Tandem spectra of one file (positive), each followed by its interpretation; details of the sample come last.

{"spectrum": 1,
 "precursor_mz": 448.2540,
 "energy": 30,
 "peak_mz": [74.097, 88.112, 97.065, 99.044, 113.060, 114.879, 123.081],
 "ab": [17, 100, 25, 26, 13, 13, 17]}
Low-mass fragments fit 123.081 C8H11O+, 99.044 C5H7O2+, 97.065 C6H9O+, 88.112 C5H14N+, 74.097 C4H12N+. The spectrum may be mixed. It comes off at 27.4 min.

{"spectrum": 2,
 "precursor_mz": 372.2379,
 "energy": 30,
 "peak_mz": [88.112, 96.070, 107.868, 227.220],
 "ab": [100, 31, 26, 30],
 "ann": ["C5H14N+", "", "", ""]}
Ion formula probably C19H34NO6+. A better scan would help confirm this. The spectrum may be mixed. It comes off at 27.4 min.

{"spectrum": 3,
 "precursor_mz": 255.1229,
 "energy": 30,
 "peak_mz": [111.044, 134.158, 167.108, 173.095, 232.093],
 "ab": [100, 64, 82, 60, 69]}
Ion formula C13H19O5+; adduct and structure open. Another ion of the same compound would help confirm this. The spectrum may be mixed. It comes off at 27.4 min.

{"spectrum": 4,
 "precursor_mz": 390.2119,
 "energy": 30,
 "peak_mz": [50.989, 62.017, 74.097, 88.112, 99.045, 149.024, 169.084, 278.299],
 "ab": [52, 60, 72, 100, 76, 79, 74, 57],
 "ann": ["", "", "C4H12N+", "C5H14N+", "C5H7O2+", "C8H5O3+", "", ""]}
Ion formula probably C18H32NO8+. A better scan would help confirm this. The spectrum may be mixed. It comes off at 27.4 min.

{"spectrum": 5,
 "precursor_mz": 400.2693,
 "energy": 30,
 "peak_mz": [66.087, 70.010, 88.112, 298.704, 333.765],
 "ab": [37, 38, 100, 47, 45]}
Ion formula probably C21H38NO6+. A better scan would help confirm this. Some main peaks are unassigned, so the spectrum may be mixed. The spectrum may be mixed. It comes off at 27.4 min.

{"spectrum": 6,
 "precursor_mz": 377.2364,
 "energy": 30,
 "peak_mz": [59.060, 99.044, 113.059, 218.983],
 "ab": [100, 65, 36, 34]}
Ion formula probably C18H34NO7+. What was isolated is the M+1 isotope of that ion. The spectrum may be mixed. It comes off at 27.4 min.

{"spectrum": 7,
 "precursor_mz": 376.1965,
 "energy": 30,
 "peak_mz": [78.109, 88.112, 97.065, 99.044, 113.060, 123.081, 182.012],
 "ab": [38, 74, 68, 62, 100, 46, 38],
 "ann": ["", "C5H14N+", "C6H9O+", "C5H7O2+", "C6H9O2+", "C8H11O+", ""]}
Ion formula probably C17H30NO8+. The spectrum may be mixed. It comes off at 27.4 min.

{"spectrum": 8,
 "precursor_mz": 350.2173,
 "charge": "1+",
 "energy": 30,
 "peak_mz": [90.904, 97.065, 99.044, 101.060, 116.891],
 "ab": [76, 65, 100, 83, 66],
 "ann": ["", "C6H9O+", "C5H7O2+", "C5H9O2+", ""]}
Ion formula probably C16H32NO7+. It comes off at 27.4 min.

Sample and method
Organism: Caenorhabditis elegans
MS platform: Thermo Orbitrap ID-X Tribrid
Method: positive mode lipidomics, C18
Time: day 1 adult
Genotype: osm-8(dr170) mutant
Material: whole worms (day 1 adults)
Medium: NGM plates with OP50, 51 mM NaCl
Run details: sample source: C.Elegans tissue
Dataset: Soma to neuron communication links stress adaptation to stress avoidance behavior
